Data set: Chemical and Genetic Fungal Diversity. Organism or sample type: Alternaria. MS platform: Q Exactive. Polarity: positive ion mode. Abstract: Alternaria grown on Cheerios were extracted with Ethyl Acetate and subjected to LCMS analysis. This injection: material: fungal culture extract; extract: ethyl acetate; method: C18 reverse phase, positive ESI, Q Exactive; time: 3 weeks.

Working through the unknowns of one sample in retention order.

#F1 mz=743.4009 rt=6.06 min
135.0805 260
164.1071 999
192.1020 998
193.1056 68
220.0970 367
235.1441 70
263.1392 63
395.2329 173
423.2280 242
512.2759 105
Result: Best ion formula, uncertain: C42H55N4O8+. Confidence 0.78.
Assigned peaks: 512.2759 C28H38N3O6+; 423.2280 C25H31N2O4+; 395.2329 C24H31N2O3+; 263.1392 C14H19N2O3+; 235.1441 C13H19N2O2+; 220.0970 C12H14NO3+; 192.1020 C11H14NO2+; 164.1071 C10H14NO+; 135.0805 C9H11O+

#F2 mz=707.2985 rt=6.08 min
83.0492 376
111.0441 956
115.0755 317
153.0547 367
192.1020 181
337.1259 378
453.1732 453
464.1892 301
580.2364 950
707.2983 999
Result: Formula candidates: C29H47N4O16+ 0.18. Low-mass fragments fit 153.0547 C8H9O3+, 115.0755 C6H11O2+, 111.0441 C6H7O2+, 83.0492 C5H7O+.

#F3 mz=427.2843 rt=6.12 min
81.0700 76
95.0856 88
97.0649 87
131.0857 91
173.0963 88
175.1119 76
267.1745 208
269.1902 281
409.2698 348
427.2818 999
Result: Low-mass fragments fit 131.0857 C10H11+, 97.0649 C6H9O+, 95.0856 C7H11+, 81.0700 C6H9+.

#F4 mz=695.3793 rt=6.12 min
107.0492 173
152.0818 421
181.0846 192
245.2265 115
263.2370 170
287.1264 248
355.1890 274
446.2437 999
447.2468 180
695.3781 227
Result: Low-mass fragments fit 152.0818 C7H10N3O+, 107.0492 C7H7O+.

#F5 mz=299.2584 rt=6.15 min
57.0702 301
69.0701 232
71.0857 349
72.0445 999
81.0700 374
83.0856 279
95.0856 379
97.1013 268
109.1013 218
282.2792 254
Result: C18H35O3+; most likely C18H34O3 as [M+H]+. No structure assigned. Confidence 0.82.
Assigned peaks: 109.1013 C8H13+ loss of C10H22O3; 97.1013 C7H13+; 95.0856 C7H11+; 83.0856 C6H11+; 81.0700 C6H9+; 71.0857 C5H11+; 69.0701 C5H9+; 57.0702 C4H9+
Candidates for C18H34O3 [M+H]+, with the chance of each: 9-Oxooctadecanoic acid, CCCCCCCCCC(=O)CCCCCCCC(=O)O 46%; 10-Oxooctadecanoic acid, CCCCCCCCC(=O)CCCCCCCCC(=O)O 5%; FA 18:1+1O, CCCCCCCCC1OC1CCCCCCCC(=O)O 4%; other 45%

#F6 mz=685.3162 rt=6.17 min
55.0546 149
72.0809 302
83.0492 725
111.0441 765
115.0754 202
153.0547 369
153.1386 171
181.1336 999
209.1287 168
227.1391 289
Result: Low-mass fragments fit 153.1386 C9H17N2+, 153.0547 C8H9O3+, 115.0754 C6H11O2+, 111.0441 C6H7O2+, 83.0492 C5H7O+, 72.0809 C4H10N+, 55.0546 C4H7+.

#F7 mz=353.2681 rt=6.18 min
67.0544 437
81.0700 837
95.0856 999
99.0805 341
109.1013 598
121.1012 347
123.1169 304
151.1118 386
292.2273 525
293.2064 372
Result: Likely the lipid MG 18:3 (C21H36O4, [M+H]+). Confidence 0.88.
Assigned peaks: 151.1118 C10H15O+; 109.1013 C8H13+; 99.0805 C6H11O+; 95.0856 C7H11+; 81.0700 C6H9+; 67.0544 C5H7+

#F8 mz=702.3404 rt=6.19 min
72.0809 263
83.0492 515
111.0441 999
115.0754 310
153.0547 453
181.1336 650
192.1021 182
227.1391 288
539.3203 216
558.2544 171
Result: Formula candidates: C40H52N3O4S2+ 0.62. Under C40H52N3O4S2+: fragments: 539.3203 C33H47O4S+, 227.1391 C11H19N2O3+, 192.1021 C11H14NO2+, 181.1336 C10H17N2O+, 153.0547 C8H9O3+, 115.0754 C6H11O2+, 111.0441 C6H7O2+, 83.0492 C5H7O+, 72.0809 C4H10N+.

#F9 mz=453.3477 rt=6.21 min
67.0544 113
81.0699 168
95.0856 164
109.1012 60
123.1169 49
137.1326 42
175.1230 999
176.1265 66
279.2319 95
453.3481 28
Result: Best ion formula, uncertain: C29H45N2O2+. Confidence 0.82.
Assigned peaks: 453.3481 precursor; 279.2319 C18H31O2+ loss of C11H14N2; 175.1230 C11H15N2+; 137.1326 C10H17+; 109.1012 C8H13+; 95.0856 C7H11+; 81.0699 C6H9+; 67.0544 C5H7+

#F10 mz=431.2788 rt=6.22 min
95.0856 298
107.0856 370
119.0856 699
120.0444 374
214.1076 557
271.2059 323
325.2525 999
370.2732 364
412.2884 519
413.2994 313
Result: Best ion formula, uncertain: C26H39O5+. Confidence 0.59.
Assigned peaks: 325.2525 C23H33O+ loss of C3H6O4; 271.2059 C19H27O+ loss of C7H12O4; 119.0856 C9H11+; 107.0856 C8H11+; 95.0856 C7H11+

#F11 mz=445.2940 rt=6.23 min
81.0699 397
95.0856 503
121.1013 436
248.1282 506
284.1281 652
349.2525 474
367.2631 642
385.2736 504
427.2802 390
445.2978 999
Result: C27H41O5+; most likely C27H40O5 as [M+H]+. No structure assigned. This scan alone may not settle the call. Confidence 0.71.
Assigned peaks: 445.2978 precursor; 385.2736 C25H37O3+ loss of C2H4O2; 367.2631 C25H35O2+ loss of C2H6O3; 349.2525 C25H33O+ loss of C2H8O4; 95.0856 C7H11+; 81.0699 C6H9+

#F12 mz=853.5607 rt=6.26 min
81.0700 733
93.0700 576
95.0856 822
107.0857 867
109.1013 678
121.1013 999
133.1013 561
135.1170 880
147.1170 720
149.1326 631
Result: Best ion formula, uncertain: C54H77O8+. Another ion of the same compound would help confirm this. Confidence 0.78.
Assigned peaks: 149.1326 C11H17+; 147.1170 C11H15+; 135.1170 C10H15+; 109.1013 C8H13+; 107.0857 C8H11+; 95.0856 C7H11+; 93.0700 C7H9+; 81.0700 C6H9+

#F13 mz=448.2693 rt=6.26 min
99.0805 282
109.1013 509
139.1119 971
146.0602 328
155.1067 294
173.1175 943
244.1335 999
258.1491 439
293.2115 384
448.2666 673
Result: Formula candidates: C25H38NO6+ 0.87. Under C25H38NO6+: peaks explained: 293.2115 C18H29O3+, 258.1491 C16H20NO2+, 244.1335 C15H18NO2+, 173.1175 C9H17O3+, 155.1067 C9H15O2+, 139.1119 C9H15O+, 109.1013 C8H13+, 99.0805 C6H11O+.

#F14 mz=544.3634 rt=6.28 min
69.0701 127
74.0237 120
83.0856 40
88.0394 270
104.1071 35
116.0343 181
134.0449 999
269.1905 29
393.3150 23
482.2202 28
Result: Best ion formula, uncertain: C32H50NO6+. This scan alone may not settle the call. Confidence 0.81.
Assigned peaks: 134.0449 C4H8NO4+; 116.0343 C4H6NO3+; 88.0394 C3H6NO2+; 83.0856 C6H11+; 74.0237 C2H4NO2+; 69.0701 C5H9+

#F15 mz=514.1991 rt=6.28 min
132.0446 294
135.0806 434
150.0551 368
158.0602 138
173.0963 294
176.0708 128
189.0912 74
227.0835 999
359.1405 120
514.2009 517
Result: Formula candidates: C27H33NO7P+ 0.44. Low-mass fragments fit 135.0806 C9H11O+.

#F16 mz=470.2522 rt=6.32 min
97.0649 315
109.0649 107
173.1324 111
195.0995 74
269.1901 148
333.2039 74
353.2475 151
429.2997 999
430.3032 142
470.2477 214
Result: Low-mass fragments fit 173.1324 C13H17+, 109.0649 C7H9O+, 97.0649 C6H9O+.

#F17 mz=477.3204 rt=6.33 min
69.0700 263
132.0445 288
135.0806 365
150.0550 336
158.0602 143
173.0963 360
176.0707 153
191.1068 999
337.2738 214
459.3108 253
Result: Formula candidates: C27H42N4NaO2+ 0.11. Precursor loses H2O to 459.3108. Low-mass fragments fit 135.0806 C9H11O+, 69.0700 C5H9+.

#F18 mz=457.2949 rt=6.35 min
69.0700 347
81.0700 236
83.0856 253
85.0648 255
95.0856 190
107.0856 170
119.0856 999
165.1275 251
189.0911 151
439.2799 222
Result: Formula candidates: C28H41O5+ 0.87. Under C28H41O5+: peaks explained: 189.0911 C12H13O2+, 165.1275 C11H17O+, 119.0856 C9H11+, 107.0856 C8H11+, 95.0856 C7H11+, 85.0648 C5H9O+, 83.0856 C6H11+, 81.0700 C6H9+, 69.0700 C5H9+.

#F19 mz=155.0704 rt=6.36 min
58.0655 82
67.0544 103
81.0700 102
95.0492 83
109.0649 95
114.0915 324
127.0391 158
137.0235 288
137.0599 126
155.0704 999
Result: C8H11O3+; most likely C8H10O3 as [M+H]+. No structure assigned.

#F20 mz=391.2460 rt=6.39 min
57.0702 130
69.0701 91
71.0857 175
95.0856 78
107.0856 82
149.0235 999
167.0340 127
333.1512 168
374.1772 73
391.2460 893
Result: Best ion formula, uncertain: C21H36NaO5+. Confidence 0.59.
Assigned peaks: 391.2460 precursor; 167.0340 C8H7O4+; 149.0235 C8H5O3+; 107.0856 C8H11+; 95.0856 C7H11+; 71.0857 C5H11+; 69.0701 C5H9+; 57.0702 C4H9+

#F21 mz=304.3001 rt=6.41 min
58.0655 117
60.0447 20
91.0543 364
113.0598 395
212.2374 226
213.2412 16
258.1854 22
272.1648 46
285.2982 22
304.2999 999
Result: Composition C21H38N+; not identified further. Class: Benzene and substituted derivatives. Confidence 1.00.
Assigned peaks: 304.2999 precursor; 212.2374 C14H30N+ loss of C7H8; 91.0543 C7H7+; 58.0655 C3H8N+

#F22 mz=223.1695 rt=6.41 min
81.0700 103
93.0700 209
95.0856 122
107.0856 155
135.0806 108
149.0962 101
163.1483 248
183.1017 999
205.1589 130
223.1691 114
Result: Composition C14H23O2+; not identified further. Confidence 1.00.
Assigned peaks: 223.1691 precursor; 205.1589 C14H21O+ loss of H2O; 163.1483 C12H19+ loss of C2H4O2; 149.0962 C10H13O+ loss of C4H10O; 135.0806 C9H11O+ loss of C5H12O; 107.0856 C8H11+ loss of C6H12O2; 95.0856 C7H11+ loss of C7H12O2; 93.0700 C7H9+ loss of C7H14O2; 81.0700 C6H9+ loss of C8H14O2

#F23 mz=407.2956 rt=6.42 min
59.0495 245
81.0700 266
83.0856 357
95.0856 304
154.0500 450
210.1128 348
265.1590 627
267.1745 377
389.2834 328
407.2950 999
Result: Best ion formula, uncertain: C28H39O2+. This scan alone may not settle the call. Confidence 0.88.
Assigned peaks: 407.2950 precursor; 389.2834 C28H37O+ loss of H2O; 267.1745 C19H23O+ loss of C9H16O; 265.1590 C19H21O+ loss of C9H18O; 95.0856 C7H11+; 83.0856 C6H11+; 81.0700 C6H9+; 59.0495 C3H7O+

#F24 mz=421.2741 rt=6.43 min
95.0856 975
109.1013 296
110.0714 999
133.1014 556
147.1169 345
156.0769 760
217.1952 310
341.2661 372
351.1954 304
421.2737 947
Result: Composition C28H37O3+; not identified further. This scan alone may not settle the call. Confidence 0.97.
Assigned peaks: 421.2737 precursor; 351.1954 C23H27O3+ loss of C5H10; 217.1952 C16H25+; 147.1169 C11H15+; 109.1013 C8H13+; 95.0856 C7H11+

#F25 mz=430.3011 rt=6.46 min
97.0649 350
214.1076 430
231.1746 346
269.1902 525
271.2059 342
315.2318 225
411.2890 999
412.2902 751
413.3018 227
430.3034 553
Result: Precursor loses H2O to 412.2902. Low-mass fragments fit 97.0649 C6H9O+.

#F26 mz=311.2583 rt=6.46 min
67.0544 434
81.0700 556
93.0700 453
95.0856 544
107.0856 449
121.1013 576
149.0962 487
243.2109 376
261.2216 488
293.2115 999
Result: Composition C19H35O3+; not identified further. Confidence 1.00.
Assigned peaks: 261.2216 C18H29O+ loss of CH6O2; 243.2109 C18H27+ loss of CH8O3; 149.0962 C10H13O+ loss of C9H22O2; 107.0856 C8H11+; 95.0856 C7H11+; 93.0700 C7H9+; 81.0700 C6H9+; 67.0544 C5H7+

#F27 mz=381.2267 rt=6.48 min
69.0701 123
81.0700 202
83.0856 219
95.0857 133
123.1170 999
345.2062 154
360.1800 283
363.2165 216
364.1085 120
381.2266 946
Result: Best ion formula, uncertain: C21H33O6+. Confidence 0.59.
Assigned peaks: 381.2266 precursor; 363.2165 C21H31O5+ loss of H2O; 345.2062 C21H29O4+ loss of 2 H2O; 95.0857 C7H11+; 83.0856 C6H11+; 81.0700 C6H9+; 69.0701 C5H9+

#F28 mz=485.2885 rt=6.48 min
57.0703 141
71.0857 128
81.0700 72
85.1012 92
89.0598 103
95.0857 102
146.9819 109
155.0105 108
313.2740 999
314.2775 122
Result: A weak lead: LPG 16:0, C22H45O9P, [M+H]+. Confidence 0.65.
Assigned peaks: 313.2740 C19H37O3+ loss of C3H9O6P; 155.0105 C3H8O5P+; 95.0857 C7H11+; 89.0598 C4H9O2+; 85.1012 C6H13+; 81.0700 C6H9+; 71.0857 C5H11+; 57.0703 C4H9+

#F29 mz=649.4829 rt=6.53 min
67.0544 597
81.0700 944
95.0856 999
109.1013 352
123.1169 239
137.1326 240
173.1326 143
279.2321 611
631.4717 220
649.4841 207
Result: Best ion formula, uncertain: C42H65O5+. Confidence 0.63.
Assigned peaks: 649.4841 precursor; 631.4717 C42H63O4+ loss of H2O; 279.2321 C18H31O2+; 173.1326 C13H17+; 137.1326 C10H17+; 109.1013 C8H13+; 95.0856 C7H11+; 81.0700 C6H9+; 67.0544 C5H7+

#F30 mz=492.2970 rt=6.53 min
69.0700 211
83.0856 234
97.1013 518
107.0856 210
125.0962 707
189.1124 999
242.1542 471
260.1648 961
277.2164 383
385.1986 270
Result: Formula candidates: C27H42NO7+ 0.29. Low-mass fragments fit 125.0962 C8H13O+, 107.0856 C8H11+, 97.1013 C7H13+, 83.0856 C6H11+, 69.0700 C5H9+.

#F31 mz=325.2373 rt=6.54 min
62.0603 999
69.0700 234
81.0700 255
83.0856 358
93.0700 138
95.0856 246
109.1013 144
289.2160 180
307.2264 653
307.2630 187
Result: C19H33O4+; most likely C19H32O4 as [M+H]+. No structure assigned. Confidence 0.72.
Assigned peaks: 307.2264 C19H31O3+ loss of H2O; 289.2160 C19H29O2+ loss of 2 H2O; 109.1013 C8H13+; 95.0856 C7H11+; 93.0700 C7H9+; 83.0856 C6H11+; 81.0700 C6H9+; 69.0700 C5H9+

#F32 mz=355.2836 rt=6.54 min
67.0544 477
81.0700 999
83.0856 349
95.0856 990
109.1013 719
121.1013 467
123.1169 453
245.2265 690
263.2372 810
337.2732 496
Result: C21H39O4+; most likely C21H38O4 as [M+H]+. No structure assigned. Confidence 0.97.
Assigned peaks: 337.2732 C21H37O3+ loss of H2O; 263.2372 C18H31O+ loss of C3H8O3; 245.2265 C18H29+ loss of C3H10O4; 109.1013 C8H13+; 95.0856 C7H11+; 83.0856 C6H11+; 81.0700 C6H9+; 67.0544 C5H7+

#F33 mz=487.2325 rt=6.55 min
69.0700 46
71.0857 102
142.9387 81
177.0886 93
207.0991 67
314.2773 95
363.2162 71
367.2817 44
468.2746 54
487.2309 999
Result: Best ion formula, uncertain: C27H35O8+. This scan alone may not settle the call.

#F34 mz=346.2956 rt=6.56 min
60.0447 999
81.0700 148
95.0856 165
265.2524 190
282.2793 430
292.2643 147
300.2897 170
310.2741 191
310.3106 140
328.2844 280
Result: Tentatively N-[(2S,3S,4R)-1,3,4-trihydroxyoctadecan-2-yl]formamide, CCCCCCCCCCCCCCC(O)C(O)C(CO)NC=O or a related isomer (C19H39NO4, [M+H]+). Confidence 0.51.
Assigned peaks: 328.2844 C19H38NO3+ loss of H2O; 310.2741 C19H36NO2+ loss of 2 H2O; 300.2897 C18H38NO2+ loss of CH2O2; 292.2643 C19H34NO+ loss of 3 H2O; 282.2793 C18H36NO+ loss of CH2O2 + H2O; 265.2524 C18H33O+ loss of CH7NO3; 95.0856 C7H11+; 81.0700 C6H9+; 60.0447 C2H6NO+
Candidates for C19H39NO4 [M+H]+, with the chance of each: N-[(2S,3S,4R)-1,3,4-trihydroxyoctadecan-2-yl]formamide, CCCCCCCCCCCCCCC(O)C(O)C(CO)NC=O 11%; other 89%
